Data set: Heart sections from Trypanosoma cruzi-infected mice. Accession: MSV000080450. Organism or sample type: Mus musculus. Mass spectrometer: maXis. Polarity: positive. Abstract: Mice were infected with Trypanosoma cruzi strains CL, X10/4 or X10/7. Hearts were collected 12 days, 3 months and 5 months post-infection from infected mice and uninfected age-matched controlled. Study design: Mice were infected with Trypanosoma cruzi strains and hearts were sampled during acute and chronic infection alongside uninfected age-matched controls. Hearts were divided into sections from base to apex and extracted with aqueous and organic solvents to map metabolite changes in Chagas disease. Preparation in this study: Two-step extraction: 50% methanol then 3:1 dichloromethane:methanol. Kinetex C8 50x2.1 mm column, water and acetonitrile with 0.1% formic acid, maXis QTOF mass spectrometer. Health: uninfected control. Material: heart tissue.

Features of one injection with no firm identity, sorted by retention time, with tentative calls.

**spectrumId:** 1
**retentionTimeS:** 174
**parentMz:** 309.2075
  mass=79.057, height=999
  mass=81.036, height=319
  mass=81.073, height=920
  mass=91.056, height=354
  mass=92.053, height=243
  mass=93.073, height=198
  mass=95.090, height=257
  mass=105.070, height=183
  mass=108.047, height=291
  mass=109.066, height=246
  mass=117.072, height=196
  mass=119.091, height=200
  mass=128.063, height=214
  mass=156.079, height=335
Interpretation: Tentative composition C18H29O4+. Some main peaks are unassigned, so the spectrum may be mixed.

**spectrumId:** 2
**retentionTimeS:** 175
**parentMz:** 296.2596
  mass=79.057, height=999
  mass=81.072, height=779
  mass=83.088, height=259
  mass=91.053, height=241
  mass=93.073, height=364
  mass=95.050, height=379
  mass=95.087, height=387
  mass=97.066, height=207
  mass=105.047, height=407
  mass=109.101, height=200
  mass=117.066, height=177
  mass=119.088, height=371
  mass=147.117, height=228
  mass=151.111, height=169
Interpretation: The ion is C18H34NO2+. This scan alone may not settle the call. Some main peaks are unassigned, so the spectrum may be mixed.

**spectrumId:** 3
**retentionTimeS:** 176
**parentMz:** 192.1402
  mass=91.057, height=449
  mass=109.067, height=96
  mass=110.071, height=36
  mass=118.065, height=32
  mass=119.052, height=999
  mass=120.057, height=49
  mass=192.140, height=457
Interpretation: Tentative composition C12H18NO+. This scan alone may not settle the call. Some main peaks are unassigned, so the spectrum may be mixed.

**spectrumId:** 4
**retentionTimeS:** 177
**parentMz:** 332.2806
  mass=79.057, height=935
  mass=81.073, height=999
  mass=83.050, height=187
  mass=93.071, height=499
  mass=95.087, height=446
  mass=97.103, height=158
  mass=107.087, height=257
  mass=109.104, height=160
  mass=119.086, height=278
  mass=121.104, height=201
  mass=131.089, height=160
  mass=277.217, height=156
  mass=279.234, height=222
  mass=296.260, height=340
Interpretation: The ion is C18H38NO4+. This scan alone may not settle the call. Some main peaks are unassigned, so the spectrum may be mixed.

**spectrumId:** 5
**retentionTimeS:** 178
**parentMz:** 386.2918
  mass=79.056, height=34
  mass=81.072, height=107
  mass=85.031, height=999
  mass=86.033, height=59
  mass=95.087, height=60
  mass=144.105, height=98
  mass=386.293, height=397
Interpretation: Tentative composition C21H40NO5+. This scan alone may not settle the call. Some main peaks are unassigned, so the spectrum may be mixed.

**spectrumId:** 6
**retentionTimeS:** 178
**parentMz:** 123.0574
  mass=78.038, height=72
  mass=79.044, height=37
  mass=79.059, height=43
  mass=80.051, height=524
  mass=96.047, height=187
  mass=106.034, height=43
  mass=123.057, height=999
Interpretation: Neutral losses: HCN to 96.047, HNCO to 80.051. No confident formula. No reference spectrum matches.

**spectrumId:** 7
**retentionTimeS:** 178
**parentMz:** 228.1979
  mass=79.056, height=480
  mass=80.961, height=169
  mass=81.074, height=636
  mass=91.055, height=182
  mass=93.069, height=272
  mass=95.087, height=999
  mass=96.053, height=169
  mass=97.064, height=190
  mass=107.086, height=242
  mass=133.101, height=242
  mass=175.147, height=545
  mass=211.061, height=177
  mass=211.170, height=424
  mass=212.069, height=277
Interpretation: Tentative composition C13H26NO2+.

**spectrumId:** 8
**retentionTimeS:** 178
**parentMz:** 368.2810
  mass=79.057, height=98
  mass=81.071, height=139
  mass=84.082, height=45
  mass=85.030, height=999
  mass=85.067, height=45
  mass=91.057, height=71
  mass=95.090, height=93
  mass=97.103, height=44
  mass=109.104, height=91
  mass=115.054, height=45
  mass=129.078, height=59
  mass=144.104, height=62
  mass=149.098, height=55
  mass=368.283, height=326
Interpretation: The ion is C21H38NO4+. This scan alone may not settle the call. Some main peaks are unassigned, so the spectrum may be mixed.

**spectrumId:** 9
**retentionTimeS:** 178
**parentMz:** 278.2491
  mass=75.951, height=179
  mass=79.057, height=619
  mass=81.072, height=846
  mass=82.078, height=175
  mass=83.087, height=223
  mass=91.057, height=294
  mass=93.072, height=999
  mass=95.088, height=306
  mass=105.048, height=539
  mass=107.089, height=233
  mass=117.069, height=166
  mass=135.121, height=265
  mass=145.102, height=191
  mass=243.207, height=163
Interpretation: C18H32NO+; most likely C18H31NO as [M+H]+. No structure assigned. Some main peaks are unassigned, so the spectrum may be mixed.

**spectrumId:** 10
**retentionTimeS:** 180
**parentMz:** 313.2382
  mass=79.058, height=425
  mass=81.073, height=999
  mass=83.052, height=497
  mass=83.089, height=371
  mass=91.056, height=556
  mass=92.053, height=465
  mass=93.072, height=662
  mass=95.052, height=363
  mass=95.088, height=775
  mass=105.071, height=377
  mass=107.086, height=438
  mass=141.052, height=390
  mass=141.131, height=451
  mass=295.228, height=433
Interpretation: The ion is C18H33O4+. Some main peaks are unassigned, so the spectrum may be mixed.

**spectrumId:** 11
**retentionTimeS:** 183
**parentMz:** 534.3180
  mass=79.055, height=36
  mass=81.072, height=35
  mass=86.098, height=598 C5H12N+
  mass=98.985, height=49 H4O4P+
  mass=104.109, height=337
  mass=125.002, height=508
  mass=143.014, height=46
  mass=184.075, height=999
  mass=185.079, height=68
  mass=534.320, height=198 C26H49NO8P+ precursor
Interpretation: Probably PC 18:2, C26H48NO8P, as [M+H]+. Confidence 0.71.

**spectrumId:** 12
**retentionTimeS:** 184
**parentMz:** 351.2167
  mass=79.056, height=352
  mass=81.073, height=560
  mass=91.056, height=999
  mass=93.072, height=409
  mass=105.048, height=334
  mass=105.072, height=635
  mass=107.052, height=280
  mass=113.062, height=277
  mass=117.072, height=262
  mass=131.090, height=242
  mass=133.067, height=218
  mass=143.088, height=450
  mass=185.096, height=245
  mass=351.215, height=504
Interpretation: The ion is C20H31O5+. Some main peaks are unassigned, so the spectrum may be mixed.

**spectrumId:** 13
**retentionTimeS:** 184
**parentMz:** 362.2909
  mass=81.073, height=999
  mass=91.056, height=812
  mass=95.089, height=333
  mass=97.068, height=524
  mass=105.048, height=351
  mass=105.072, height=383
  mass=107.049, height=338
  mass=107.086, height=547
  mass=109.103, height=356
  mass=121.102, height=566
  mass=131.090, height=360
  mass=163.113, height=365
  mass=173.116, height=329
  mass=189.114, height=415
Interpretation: Tentative composition C19H40NO5+. Another ion of the same compound would help confirm this.

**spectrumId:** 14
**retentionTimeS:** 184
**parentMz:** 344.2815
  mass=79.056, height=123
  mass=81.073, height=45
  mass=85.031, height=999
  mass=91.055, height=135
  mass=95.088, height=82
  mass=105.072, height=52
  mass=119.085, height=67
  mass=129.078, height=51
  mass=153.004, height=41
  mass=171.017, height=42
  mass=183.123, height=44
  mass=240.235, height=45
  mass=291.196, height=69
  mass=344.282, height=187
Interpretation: Tentative composition C19H38NO4+. Some main peaks are unassigned, so the spectrum may be mixed.

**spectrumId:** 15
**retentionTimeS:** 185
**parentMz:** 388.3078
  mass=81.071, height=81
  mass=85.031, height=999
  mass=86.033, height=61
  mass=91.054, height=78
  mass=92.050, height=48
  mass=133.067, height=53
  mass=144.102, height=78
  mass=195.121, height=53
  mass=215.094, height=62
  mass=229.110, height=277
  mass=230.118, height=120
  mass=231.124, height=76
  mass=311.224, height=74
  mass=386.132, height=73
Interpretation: The ion is C21H42NO5+. This scan alone may not settle the call. Some main peaks are unassigned, so the spectrum may be mixed.

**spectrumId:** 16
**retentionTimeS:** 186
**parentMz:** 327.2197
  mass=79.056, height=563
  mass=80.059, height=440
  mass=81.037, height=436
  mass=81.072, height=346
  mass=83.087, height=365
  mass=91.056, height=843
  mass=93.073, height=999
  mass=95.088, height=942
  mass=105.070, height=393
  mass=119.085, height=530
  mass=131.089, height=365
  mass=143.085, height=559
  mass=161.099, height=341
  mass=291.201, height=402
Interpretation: Tentative composition C18H31O5+. This scan alone may not settle the call. Some main peaks are unassigned, so the spectrum may be mixed.

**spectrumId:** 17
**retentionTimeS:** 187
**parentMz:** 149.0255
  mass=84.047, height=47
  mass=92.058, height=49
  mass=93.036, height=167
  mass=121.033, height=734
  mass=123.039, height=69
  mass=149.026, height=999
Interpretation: Tentative formulas, best first: C5H9O3S+, score 0.30. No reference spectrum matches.

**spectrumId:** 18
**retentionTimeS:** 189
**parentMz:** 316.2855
  mass=79.057, height=187
  mass=81.072, height=999
  mass=83.087, height=281 C6H11+
  mass=91.057, height=184
  mass=93.071, height=270 C7H9+
  mass=95.087, height=584 C7H11+
  mass=105.072, height=230
  mass=107.086, height=111 C8H11+
  mass=109.104, height=208
  mass=119.089, height=143
  mass=123.118, height=140 C9H15+
  mass=263.240, height=152 C18H31O+ (loss of 2 H2O + NH3)
  mass=280.263, height=139 C18H34NO+ (loss of 2 H2O)
  mass=298.277, height=240 C18H36NO2+ (loss of H2O)
Interpretation: The ion is C18H38NO3+. Confidence 0.99.

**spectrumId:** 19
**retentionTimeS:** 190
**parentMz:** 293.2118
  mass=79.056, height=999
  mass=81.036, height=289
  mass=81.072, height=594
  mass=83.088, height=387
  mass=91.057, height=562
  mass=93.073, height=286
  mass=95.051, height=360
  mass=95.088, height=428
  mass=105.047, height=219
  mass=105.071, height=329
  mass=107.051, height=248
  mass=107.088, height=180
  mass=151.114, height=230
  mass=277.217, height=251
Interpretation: The ion is C18H29O3+. This scan alone may not settle the call. Some main peaks are unassigned, so the spectrum may be mixed.

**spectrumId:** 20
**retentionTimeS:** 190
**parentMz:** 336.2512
  mass=79.055, height=933 C6H7+
  mass=81.034, height=398 C5H5O+
  mass=91.056, height=715 C7H7+
  mass=93.072, height=339
  mass=95.052, height=305
  mass=107.050, height=243 C7H7O+
  mass=115.059, height=305
  mass=119.086, height=246 C9H11+
  mass=123.090, height=240
  mass=145.100, height=342 C11H13+
  mass=155.090, height=224
  mass=183.123, height=236
  mass=334.230, height=224
  mass=336.254, height=999 C20H34NO3+ precursor
Interpretation: Tentative composition C20H34NO3+. Confidence 0.84.

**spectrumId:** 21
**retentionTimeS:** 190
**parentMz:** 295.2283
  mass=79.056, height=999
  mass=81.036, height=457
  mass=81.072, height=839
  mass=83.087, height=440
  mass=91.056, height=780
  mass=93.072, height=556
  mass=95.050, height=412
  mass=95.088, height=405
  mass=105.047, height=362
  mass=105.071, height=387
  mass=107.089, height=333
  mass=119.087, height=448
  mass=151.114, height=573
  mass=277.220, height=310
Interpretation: The ion is C18H31O3+. This scan alone may not settle the call. Some main peaks are unassigned, so the spectrum may be mixed.

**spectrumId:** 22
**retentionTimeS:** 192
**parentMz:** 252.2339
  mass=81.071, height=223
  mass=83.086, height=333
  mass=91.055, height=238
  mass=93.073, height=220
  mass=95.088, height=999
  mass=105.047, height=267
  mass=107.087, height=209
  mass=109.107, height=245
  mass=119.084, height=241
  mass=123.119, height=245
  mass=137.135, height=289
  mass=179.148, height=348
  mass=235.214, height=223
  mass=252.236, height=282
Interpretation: The ion is C16H30NO+. This scan alone may not settle the call. Some main peaks are unassigned, so the spectrum may be mixed.

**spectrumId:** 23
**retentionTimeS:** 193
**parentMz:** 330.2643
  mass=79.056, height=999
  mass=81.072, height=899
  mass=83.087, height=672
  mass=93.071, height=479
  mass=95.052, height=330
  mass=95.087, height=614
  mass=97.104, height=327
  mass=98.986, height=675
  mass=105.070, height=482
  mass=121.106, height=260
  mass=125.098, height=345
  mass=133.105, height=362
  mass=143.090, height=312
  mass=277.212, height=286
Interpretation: The ion is C18H36NO4+. This scan alone may not settle the call. Some main peaks are unassigned, so the spectrum may be mixed.

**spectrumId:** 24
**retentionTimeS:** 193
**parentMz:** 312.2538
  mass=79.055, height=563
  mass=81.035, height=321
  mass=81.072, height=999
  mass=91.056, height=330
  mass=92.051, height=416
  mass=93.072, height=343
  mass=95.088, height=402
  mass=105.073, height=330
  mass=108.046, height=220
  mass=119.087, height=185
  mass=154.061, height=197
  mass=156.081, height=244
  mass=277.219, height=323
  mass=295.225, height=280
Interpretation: Tentative composition C18H34NO3+. Some main peaks are unassigned, so the spectrum may be mixed.

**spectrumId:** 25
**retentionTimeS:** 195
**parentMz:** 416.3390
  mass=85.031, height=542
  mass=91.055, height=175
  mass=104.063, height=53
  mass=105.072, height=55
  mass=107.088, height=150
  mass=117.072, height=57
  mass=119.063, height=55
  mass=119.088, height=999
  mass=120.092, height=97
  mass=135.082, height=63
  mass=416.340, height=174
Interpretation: Tentative composition C23H46NO5+. This scan alone may not settle the call. Some main peaks are unassigned, so the spectrum may be mixed.

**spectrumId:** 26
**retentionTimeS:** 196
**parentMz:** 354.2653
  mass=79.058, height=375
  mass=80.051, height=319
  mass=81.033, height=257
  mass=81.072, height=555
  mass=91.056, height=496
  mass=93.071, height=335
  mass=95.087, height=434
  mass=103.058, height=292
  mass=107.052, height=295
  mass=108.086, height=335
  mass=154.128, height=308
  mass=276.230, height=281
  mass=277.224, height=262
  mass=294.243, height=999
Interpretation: Tentative composition C20H36NO4+. Some main peaks are unassigned, so the spectrum may be mixed.

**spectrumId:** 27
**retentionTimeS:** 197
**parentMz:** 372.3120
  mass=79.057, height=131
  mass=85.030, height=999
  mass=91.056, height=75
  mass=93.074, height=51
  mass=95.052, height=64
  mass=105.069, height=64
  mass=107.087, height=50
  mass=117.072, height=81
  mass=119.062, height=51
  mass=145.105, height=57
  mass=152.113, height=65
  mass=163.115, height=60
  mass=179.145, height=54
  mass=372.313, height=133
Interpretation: The ion is C21H42NO4+. Some main peaks are unassigned, so the spectrum may be mixed.

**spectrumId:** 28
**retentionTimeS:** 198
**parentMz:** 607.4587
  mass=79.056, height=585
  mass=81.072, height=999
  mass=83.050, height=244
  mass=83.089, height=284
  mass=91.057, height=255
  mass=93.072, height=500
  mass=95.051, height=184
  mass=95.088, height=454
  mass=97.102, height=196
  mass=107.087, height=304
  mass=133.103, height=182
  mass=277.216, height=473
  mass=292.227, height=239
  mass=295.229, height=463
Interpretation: By mass alone: 107.087 C8H11+, 97.102 C7H13+. No confident formula. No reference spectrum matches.

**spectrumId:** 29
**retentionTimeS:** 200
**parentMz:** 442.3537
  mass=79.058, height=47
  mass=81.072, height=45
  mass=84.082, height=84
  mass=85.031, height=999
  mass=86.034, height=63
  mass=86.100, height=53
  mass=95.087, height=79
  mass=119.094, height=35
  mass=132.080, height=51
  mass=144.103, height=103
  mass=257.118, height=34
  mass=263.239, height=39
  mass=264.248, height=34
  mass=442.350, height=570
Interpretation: Tentative composition C25H48NO5+. Some main peaks are unassigned, so the spectrum may be mixed.
